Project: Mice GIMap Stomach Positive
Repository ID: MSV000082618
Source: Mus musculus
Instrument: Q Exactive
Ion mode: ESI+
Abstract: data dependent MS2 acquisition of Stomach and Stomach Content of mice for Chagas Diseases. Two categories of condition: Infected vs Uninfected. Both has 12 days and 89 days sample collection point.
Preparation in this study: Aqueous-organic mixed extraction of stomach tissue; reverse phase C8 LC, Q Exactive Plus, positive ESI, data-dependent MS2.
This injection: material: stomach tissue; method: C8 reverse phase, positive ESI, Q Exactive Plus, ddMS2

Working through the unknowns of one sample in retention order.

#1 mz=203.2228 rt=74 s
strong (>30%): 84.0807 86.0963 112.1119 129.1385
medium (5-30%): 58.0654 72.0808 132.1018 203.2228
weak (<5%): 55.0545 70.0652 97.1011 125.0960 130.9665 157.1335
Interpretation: Ion formula C10H27N4+; adduct and structure open. Class: Organonitrogen compounds.
Assigned peaks: m/z 55.0545 C4H7+; m/z 58.0654 C3H8N+; m/z 72.0808 C4H10N+; m/z 84.0807 C5H10N+; m/z 86.0963 C5H12N+; m/z 129.1385 C7H17N2+ loss of C3H10N2; m/z 203.2228 C10H27N4+ precursor

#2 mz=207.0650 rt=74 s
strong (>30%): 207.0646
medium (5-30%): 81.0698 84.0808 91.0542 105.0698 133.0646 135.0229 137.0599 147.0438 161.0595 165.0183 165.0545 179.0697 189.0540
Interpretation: Precursor loses H2O to 189.0540, C2H2O to 165.0545, CH2O2 to 161.0595, C2H2O3 to 133.0646. Fragments with one fitting formula: 137.0599 C8H9O2+, 105.0698 C8H9+, 91.0542 C7H7+, 81.0698 C6H9+. No formula scored well. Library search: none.

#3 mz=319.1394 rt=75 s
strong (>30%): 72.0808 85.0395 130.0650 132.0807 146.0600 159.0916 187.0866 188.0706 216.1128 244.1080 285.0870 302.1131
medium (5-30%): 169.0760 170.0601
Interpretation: [M+H]+ of C15H18N4O4; probably Asn-Trp, NC(=O)CC(N)C(=O)NC(Cc1c[nH]c2ccccc12)C(=O)O or a near isomer. Class: Carboxylic acids and derivatives.
Assigned peaks: m/z 72.0808 C4H10N+; m/z 85.0395 C3H5N2O+; m/z 130.0650 C9H8N+; m/z 132.0807 C9H10N+; m/z 146.0600 C9H8NO+; m/z 159.0916 C10H11N2+; m/z 169.0760 C11H9N2+; m/z 170.0601 C11H8NO+; m/z 187.0866 C11H11N2O+; m/z 188.0706 C11H10NO2+; m/z 216.1128 C12H14N3O+; m/z 244.1080 C13H14N3O2+ loss of C2H5NO2; m/z 302.1131 C15H16N3O4+ loss of NH3
Candidates for C15H18N4O4 [M+H]+, with the chance of each: Asn-Trp, NC(=O)CC(N)C(=O)NC(Cc1c[nH]c2ccccc12)C(=O)O 73%; something else 27%

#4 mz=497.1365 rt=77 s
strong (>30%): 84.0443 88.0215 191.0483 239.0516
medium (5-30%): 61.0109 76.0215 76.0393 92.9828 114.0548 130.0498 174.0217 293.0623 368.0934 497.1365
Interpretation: Precursor loses C5H7NO3 to 368.0934. Fragments with one fitting formula: 130.0498 C5H8NO3+, 114.0548 C5H8NO2+, 84.0443 C4H6NO+, 76.0393 C2H6NO2+. Candidate ion formulas, none certain: C25H25N2O7S+ 0.33; C17H29N4O9S2+ 0.25. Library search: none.

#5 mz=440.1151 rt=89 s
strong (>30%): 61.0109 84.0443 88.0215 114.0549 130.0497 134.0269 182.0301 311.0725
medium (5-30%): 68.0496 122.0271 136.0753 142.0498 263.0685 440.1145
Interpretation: Precursor loses C5H7NO3 to 311.0725. Fragments with one fitting formula: 142.0498 C6H8NO3+, 136.0753 C8H10NO+, 130.0497 C5H8NO3+, 114.0549 C5H8NO2+, 84.0443 C4H6NO+, 68.0496 C4H6N+. Candidate ion formulas, none certain: C15H26N3O8S2+ 0.46. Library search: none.

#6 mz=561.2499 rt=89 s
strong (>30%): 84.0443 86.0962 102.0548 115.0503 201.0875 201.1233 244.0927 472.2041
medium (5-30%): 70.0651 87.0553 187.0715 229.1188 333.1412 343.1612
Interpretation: Fragments with one fitting formula: 115.0503 C4H7N2O2+, 102.0548 C4H8NO2+, 87.0553 C3H7N2O+, 86.0962 C5H12N+, 84.0443 C4H6NO+, 70.0651 C4H8N+. Candidate ion formulas, none certain: C22H37N6O11+ 0.20. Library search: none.

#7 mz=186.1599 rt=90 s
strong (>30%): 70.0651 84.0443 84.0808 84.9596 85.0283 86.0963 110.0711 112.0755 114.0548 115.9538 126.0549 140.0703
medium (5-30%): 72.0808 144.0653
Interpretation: Tentative composition C9H20N3O+. The call may need more than this one scan.

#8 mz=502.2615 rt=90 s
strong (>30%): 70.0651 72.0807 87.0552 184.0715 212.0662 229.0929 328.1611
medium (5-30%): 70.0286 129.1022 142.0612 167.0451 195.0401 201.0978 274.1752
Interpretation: Fragments with one fitting formula: 142.0612 C5H8N3O2+, 129.1022 C6H13N2O+, 87.0552 C3H7N2O+, 72.0807 C4H10N+, 70.0651 C4H8N+, 70.0286 C3H4NO+. No formula scored well. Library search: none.

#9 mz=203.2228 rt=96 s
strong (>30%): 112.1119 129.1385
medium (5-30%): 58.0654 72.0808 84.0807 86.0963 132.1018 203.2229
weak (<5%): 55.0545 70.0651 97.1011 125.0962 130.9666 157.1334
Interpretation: Ion formula C10H27N4+; adduct and structure open. Class: Organonitrogen compounds.
Assigned peaks: m/z 58.0654 C3H8N+; m/z 72.0808 C4H10N+; m/z 84.0807 C5H10N+; m/z 86.0963 C5H12N+; m/z 129.1385 C7H17N2+ loss of C3H10N2; m/z 203.2229 C10H27N4+ precursor

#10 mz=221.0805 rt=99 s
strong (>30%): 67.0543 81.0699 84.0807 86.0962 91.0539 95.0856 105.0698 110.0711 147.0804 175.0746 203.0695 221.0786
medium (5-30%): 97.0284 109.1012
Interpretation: Precursor loses H2O to 203.0695, CH2O2 to 175.0746, C2H2O3 to 147.0804. Fragments with one fitting formula: 110.0711 C5H8N3+, 105.0698 C8H9+, 97.0284 C5H5O2+, 95.0856 C7H11+, 91.0539 C7H7+, 86.0962 C5H12N+, 84.0807 C5H10N+, 81.0699 C6H9+, 67.0543 C5H7+. No formula scored well. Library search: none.

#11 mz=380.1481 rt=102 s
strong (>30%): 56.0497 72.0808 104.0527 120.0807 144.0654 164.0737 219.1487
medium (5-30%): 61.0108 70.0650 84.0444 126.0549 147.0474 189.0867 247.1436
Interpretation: Candidate ion formulas, none certain: C14H26N3O7S+ 0.78. Top candidate: [M+H]+ of C14H25N3O7S. Under C14H26N3O7S+: fragment formulas: 219.1487 C13H19N2O+, 189.0867 C7H13N2O4+, 164.0737 C6H14NO2S+, 147.0474 C6H11O2S+, 144.0654 C6H10NO3+, 126.0549 C6H8NO2+, 120.0807 C8H10N+, 104.0527 C4H10NS+, 84.0444 C4H6NO+, 72.0808 C4H10N+, 70.0650 C4H8N+, 61.0108 C2H5S+, 56.0497 C3H6N+. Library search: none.

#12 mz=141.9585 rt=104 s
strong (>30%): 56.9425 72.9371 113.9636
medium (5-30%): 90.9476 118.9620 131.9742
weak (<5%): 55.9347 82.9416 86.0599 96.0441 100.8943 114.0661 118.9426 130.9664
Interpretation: Reads as inorganic or metal-containing ion.

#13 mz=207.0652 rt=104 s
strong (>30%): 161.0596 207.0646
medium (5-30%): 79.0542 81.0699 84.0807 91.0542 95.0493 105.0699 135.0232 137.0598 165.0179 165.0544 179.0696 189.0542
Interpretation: Precursor loses H2O to 189.0542, CO to 179.0696, C2H2O to 165.0544, CH2O2 to 161.0596. Fragments with one fitting formula: 137.0598 C8H9O2+, 105.0699 C8H9+, 95.0493 C6H7O+, 91.0542 C7H7+, 81.0699 C6H9+, 79.0542 C6H7+. No formula scored well. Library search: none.

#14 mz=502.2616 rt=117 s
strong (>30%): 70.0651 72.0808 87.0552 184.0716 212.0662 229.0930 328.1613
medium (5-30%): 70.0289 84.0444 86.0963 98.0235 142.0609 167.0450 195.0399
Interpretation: Fragments with one fitting formula: 142.0609 C5H8N3O2+, 98.0235 C4H4NO2+, 87.0552 C3H7N2O+, 86.0963 C5H12N+, 84.0444 C4H6NO+, 72.0808 C4H10N+, 70.0651 C4H8N+, 70.0289 C3H4NO+. No formula scored well. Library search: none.

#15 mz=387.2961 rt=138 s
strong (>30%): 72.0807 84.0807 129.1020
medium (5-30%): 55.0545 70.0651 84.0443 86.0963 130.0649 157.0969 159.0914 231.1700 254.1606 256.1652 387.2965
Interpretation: Fragments with one fitting formula: 159.0914 C10H11N2+, 157.0969 C7H13N2O2+, 130.0649 C9H8N+, 129.1020 C6H13N2O+, 86.0963 C5H12N+, 84.0807 C5H10N+, 84.0443 C4H6NO+, 72.0807 C4H10N+, 70.0651 C4H8N+, 55.0545 C4H7+. Candidate ion formulas, none certain: C19H39N4O4+ 0.50. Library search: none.

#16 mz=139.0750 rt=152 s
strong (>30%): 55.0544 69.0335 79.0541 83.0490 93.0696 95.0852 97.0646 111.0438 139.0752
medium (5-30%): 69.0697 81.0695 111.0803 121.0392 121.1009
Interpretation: Precursor loses C2H4 to 111.0438, C2H2O to 97.0646, CH2O2 to 93.0696, C2H4O2 to 79.0541. Fragments with one fitting formula: 111.0803 C7H11O+, 111.0438 C6H7O2+, 97.0646 C6H9O+, 95.0852 C7H11+, 93.0696 C7H9+, 83.0490 C5H7O+, 81.0695 C6H9+, 79.0541 C6H7+, 69.0697 C5H9+, 69.0335 C4H5O+, 55.0544 C4H7+. No formula scored well. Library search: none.

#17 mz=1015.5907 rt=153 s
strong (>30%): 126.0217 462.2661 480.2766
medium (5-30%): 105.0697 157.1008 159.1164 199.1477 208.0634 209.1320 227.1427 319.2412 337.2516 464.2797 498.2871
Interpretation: Fragments with one fitting formula: 159.1164 C12H15+, 157.1008 C12H13+, 105.0697 C8H9+. No formula scored well. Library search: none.

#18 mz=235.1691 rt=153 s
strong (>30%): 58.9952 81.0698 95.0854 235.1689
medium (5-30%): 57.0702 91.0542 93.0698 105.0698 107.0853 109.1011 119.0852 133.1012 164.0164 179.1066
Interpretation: Ion formula C15H23O2+; adduct and structure open. This scan alone may not settle the call.
Assigned peaks: m/z 57.0702 C4H9+; m/z 81.0698 C6H9+; m/z 91.0542 C7H7+; m/z 93.0698 C7H9+; m/z 95.0854 C7H11+; m/z 105.0698 C8H9+; m/z 107.0853 C8H11+; m/z 109.1011 C8H13+; m/z 119.0852 C9H11+; m/z 133.1012 C10H13+; m/z 179.1066 C11H15O2+ loss of C4H8; m/z 235.1689 C15H23O2+ precursor

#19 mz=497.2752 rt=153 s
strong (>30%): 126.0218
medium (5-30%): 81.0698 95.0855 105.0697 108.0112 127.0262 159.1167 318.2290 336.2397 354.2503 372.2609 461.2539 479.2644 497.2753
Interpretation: Precursor loses H2O to 479.2644, 2 H2O to 461.2539. Fragments with one fitting formula: 159.1167 C12H15+, 105.0697 C8H9+, 95.0855 C7H11+, 81.0698 C6H9+. No formula scored well. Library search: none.

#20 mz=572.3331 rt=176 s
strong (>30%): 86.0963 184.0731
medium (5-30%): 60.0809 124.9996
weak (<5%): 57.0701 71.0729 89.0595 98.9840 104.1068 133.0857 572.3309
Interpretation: Tentative composition C27H52NNaO8P+. Class: Glycerophospholipids. Another ion of the same compound would help confirm this.
Assigned peaks: m/z 60.0809 C3H10N+; m/z 86.0963 C5H12N+; m/z 572.3309 C27H52NNaO8P+ precursor

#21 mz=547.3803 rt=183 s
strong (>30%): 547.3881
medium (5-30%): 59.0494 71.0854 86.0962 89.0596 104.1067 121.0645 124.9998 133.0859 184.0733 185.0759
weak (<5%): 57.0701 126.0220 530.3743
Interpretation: Fragments with one fitting formula: 133.0859 C6H13O3+, 121.0645 C8H9O+, 104.1067 C5H14NO+, 89.0596 C4H9O2+, 86.0962 C5H12N+, 71.0854 C5H11+, 59.0494 C3H7O+, 57.0701 C4H9+. No formula scored well. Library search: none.

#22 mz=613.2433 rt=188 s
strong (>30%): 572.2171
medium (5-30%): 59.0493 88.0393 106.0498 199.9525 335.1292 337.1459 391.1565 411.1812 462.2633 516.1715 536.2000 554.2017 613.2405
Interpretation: Fragments with one fitting formula: 106.0498 C3H8NO3+, 88.0393 C3H6NO2+, 59.0493 C3H7O+. Candidate ion formulas, none certain: C27H42N4O8PS+ 0.38. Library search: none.

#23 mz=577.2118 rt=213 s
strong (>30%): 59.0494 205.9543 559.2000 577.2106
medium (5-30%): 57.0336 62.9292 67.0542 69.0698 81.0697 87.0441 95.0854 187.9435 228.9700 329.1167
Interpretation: Precursor loses H2O to 559.2000. Fragments with one fitting formula: 95.0854 C7H11+, 87.0441 C4H7O2+, 81.0697 C6H9+, 69.0698 C5H9+, 67.0542 C5H7+, 59.0494 C3H7O+, 57.0336 C3H5O+. Candidate ion formulas, none certain: C29H38ClN2O6S+ 0.09. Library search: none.

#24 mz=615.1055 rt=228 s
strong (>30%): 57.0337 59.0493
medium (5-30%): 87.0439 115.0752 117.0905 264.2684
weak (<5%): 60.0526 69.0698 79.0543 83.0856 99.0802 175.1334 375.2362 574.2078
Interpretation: Fragments with one fitting formula: 117.0905 C6H13O2+, 115.0752 C6H11O2+, 87.0439 C4H7O2+, 59.0493 C3H7O+, 57.0337 C3H5O+. Candidate ion formulas, none certain: C25H24N2NaO15+ 0.09. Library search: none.

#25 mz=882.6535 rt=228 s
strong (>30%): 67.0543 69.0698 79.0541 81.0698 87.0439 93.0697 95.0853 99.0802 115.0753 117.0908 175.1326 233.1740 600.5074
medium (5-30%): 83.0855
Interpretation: Fragments with one fitting formula: 117.0908 C6H13O2+, 115.0753 C6H11O2+, 99.0802 C6H11O+, 95.0853 C7H11+, 93.0697 C7H9+, 87.0439 C4H7O2+, 83.0855 C6H11+, 81.0698 C6H9+, 79.0541 C6H7+, 69.0698 C5H9+, 67.0543 C5H7+. No formula scored well. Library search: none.

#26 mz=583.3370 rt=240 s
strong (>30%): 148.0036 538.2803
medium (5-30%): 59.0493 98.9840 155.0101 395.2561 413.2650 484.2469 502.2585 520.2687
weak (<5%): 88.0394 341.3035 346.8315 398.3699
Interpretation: Tentative composition C28H52N2NaO7S+. Another ion of the same compound would help confirm this.
Assigned peaks: m/z 59.0493 C3H7O+; m/z 88.0394 C3H6NO2+; m/z 341.3035 C21H41O3+; m/z 538.2803 C26H45NNaO7S+ loss of C2H7N

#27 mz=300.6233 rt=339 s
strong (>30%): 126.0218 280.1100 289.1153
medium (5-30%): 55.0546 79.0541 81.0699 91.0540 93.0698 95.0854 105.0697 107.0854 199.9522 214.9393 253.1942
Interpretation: Fragments with one fitting formula: 95.0854 C7H11+, 93.0698 C7H9+, 91.0540 C7H7+, 81.0699 C6H9+, 79.0541 C6H7+, 55.0546 C4H7+. No formula scored well. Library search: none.

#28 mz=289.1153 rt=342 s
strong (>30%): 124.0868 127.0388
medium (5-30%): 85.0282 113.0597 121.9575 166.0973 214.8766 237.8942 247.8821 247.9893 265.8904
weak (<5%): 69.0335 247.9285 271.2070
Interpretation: Fragments with one fitting formula: 166.0973 C8H12N3O+, 127.0388 C6H7O3+, 124.0868 C6H10N3+, 113.0597 C6H9O2+, 85.0282 C4H5O2+. No formula scored well. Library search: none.

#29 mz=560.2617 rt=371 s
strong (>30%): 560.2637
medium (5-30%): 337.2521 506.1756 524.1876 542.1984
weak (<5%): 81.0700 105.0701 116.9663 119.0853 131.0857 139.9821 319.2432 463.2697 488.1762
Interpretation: Fragments with one fitting formula: 131.0857 C10H11+, 119.0853 C9H11+, 105.0701 C8H9+, 81.0700 C6H9+. No formula scored well. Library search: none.
